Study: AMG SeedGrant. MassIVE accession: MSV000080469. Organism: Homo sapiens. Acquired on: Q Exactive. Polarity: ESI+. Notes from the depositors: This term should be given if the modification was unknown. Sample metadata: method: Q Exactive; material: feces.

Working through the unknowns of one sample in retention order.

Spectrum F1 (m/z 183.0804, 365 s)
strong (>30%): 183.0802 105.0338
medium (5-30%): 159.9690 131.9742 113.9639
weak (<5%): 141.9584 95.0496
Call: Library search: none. No confident formula.

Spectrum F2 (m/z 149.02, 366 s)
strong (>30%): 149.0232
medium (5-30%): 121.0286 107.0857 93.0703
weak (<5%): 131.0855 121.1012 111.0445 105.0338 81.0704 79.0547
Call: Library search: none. No confident formula.

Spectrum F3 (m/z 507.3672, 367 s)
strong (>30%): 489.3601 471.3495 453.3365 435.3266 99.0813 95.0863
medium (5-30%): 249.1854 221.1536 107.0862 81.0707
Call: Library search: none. No confident formula. Fragments with one fitting formula: 107.0862 C8H11+.

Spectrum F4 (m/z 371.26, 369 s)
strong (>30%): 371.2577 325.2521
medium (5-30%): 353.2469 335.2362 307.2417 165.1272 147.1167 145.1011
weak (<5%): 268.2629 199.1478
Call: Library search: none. No confident formula. Fragments with one fitting formula: 147.1167 C11H15+, 145.1011 C11H13+.

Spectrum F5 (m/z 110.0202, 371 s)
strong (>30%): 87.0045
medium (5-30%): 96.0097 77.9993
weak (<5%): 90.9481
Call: Reads as magnesium adduct ion (MgC2H4N3O+). (p = 0.92)

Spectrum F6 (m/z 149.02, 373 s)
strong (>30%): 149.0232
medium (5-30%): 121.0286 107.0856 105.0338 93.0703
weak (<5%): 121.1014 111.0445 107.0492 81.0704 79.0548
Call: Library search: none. No confident formula.

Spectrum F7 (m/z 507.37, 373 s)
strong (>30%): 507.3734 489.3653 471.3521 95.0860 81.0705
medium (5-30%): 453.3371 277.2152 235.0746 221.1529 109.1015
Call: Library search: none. No confident formula. Fragments with one fitting formula: 109.1015 C8H13+, 95.0860 C7H11+, 81.0705 C6H9+.

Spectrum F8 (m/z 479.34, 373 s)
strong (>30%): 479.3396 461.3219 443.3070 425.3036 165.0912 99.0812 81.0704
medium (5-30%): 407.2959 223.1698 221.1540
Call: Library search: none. No confident formula. Fragments with one fitting formula: 99.0812 C6H11O+, 81.0704 C6H9+.

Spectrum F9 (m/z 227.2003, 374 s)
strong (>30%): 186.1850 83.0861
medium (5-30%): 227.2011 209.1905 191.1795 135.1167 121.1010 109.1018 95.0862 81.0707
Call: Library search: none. No confident formula. Fragments with one fitting formula: 109.1018 C8H13+, 95.0862 C7H11+, 83.0861 C6H11+.

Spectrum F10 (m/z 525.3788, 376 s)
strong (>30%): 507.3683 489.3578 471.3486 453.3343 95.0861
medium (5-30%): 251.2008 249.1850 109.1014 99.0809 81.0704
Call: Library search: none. No confident formula. Fragments with one fitting formula: 109.1014 C8H13+, 99.0809 C6H11O+, 95.0861 C7H11+, 81.0704 C6H9+.

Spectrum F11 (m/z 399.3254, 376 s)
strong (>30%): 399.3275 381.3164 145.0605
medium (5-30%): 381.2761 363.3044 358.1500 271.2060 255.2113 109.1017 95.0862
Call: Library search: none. No confident formula. Fragments with one fitting formula: 145.0605 C5H9N2O3+, 109.1017 C8H13+, 95.0862 C7H11+.

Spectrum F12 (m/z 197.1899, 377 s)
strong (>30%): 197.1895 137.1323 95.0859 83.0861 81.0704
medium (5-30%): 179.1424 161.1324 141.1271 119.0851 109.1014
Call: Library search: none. No confident formula. Fragments with one fitting formula: 137.1323 C10H17+, 109.1014 C8H13+, 95.0859 C7H11+, 83.0861 C6H11+, 81.0704 C6H9+.

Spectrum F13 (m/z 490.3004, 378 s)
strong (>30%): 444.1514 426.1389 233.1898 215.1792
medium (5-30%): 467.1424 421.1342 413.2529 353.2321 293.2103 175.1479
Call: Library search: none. No confident formula.

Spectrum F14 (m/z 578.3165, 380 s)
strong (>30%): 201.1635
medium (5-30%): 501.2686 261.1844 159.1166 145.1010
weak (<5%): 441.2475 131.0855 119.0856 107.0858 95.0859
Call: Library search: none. No confident formula. Fragments with one fitting formula: 159.1166 C12H15+, 145.1010 C11H13+.

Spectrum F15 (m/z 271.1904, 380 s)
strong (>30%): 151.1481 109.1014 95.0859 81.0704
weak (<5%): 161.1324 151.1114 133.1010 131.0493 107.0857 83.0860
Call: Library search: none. No confident formula. Fragments with one fitting formula: 151.1481 C11H19+, 109.1014 C8H13+, 95.0859 C7H11+, 81.0704 C6H9+.

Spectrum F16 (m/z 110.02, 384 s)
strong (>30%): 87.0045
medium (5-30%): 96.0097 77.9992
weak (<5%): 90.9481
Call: Reads as magnesium adduct ion (MgC2H4N3O+). (p = 0.92)

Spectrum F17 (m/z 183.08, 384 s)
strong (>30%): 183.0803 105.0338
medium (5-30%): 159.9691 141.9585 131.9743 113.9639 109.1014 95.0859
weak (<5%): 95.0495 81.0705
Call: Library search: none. No confident formula. Fragments with one fitting formula: 109.1014 C8H13+, 95.0859 C7H11+.

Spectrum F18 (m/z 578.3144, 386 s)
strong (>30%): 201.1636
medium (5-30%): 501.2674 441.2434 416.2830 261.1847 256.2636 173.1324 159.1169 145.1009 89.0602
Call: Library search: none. No confident formula. Fragments with one fitting formula: 173.1324 C13H17+, 159.1169 C12H15+, 145.1009 C11H13+, 89.0602 C4H9O2+.

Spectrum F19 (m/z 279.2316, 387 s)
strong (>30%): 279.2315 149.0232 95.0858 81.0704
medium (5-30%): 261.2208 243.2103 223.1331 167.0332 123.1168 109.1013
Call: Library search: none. No confident formula. Fragments with one fitting formula: 123.1168 C9H15+, 109.1013 C8H13+, 95.0858 C7H11+, 81.0704 C6H9+.

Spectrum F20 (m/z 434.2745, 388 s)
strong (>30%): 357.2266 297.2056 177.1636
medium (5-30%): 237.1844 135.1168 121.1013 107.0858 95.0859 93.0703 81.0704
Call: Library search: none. No confident formula. Fragments with one fitting formula: 135.1168 C10H15+, 121.1013 C9H13+, 107.0858 C8H11+, 95.0859 C7H11+, 93.0703 C7H9+, 81.0704 C6H9+.

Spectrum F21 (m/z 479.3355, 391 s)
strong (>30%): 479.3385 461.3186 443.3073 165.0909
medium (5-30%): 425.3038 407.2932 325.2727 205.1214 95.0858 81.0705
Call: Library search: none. No confident formula. Fragments with one fitting formula: 95.0858 C7H11+, 81.0705 C6H9+.

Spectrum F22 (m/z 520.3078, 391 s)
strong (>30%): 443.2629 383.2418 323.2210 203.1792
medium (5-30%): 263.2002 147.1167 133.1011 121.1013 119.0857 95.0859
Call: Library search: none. No confident formula. Fragments with one fitting formula: 147.1167 C11H15+, 133.1011 C10H13+, 121.1013 C9H13+, 119.0857 C9H11+, 95.0859 C7H11+.

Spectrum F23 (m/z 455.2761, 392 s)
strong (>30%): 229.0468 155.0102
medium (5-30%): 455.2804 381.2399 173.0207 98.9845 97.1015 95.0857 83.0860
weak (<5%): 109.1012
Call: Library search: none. No confident formula. Fragments with one fitting formula: 97.1015 C7H13+, 95.0857 C7H11+, 83.0860 C6H11+.

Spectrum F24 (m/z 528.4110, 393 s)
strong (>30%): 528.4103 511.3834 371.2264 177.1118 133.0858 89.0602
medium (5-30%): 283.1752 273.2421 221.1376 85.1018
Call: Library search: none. No confident formula. Fragments with one fitting formula: 133.0858 C6H13O3+, 89.0602 C4H9O2+, 85.1018 C6H13+.

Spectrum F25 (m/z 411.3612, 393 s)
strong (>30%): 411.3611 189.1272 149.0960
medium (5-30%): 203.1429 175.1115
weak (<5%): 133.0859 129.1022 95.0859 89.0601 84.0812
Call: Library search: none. No confident formula. Fragments with one fitting formula: 149.0960 C10H13O+.

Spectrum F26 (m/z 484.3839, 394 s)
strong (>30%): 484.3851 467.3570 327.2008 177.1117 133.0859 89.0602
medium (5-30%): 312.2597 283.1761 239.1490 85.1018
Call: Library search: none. No confident formula. Fragments with one fitting formula: 133.0859 C6H13O3+, 89.0602 C4H9O2+, 85.1018 C6H13+.

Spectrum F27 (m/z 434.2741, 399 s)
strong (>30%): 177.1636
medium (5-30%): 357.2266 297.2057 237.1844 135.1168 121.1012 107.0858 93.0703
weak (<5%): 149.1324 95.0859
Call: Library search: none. No confident formula. Fragments with one fitting formula: 135.1168 C10H15+, 121.1012 C9H13+, 107.0858 C8H11+, 93.0703 C7H9+.

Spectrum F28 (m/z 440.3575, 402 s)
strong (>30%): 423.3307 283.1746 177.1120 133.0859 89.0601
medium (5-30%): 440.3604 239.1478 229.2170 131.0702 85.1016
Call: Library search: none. No confident formula. Fragments with one fitting formula: 133.0859 C6H13O3+, 131.0702 C6H11O3+, 89.0601 C4H9O2+, 85.1016 C6H13+.

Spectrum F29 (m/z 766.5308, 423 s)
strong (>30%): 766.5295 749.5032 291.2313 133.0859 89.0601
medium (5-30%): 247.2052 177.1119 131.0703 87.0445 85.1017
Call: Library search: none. No confident formula. Fragments with one fitting formula: 133.0859 C6H13O3+, 131.0703 C6H11O3+, 89.0601 C4H9O2+, 87.0445 C4H7O2+, 85.1017 C6H13+.

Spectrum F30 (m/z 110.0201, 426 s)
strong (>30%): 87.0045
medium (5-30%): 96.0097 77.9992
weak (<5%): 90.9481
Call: Reads as magnesium adduct ion (MgC2H4N3O+). (p = 0.92)
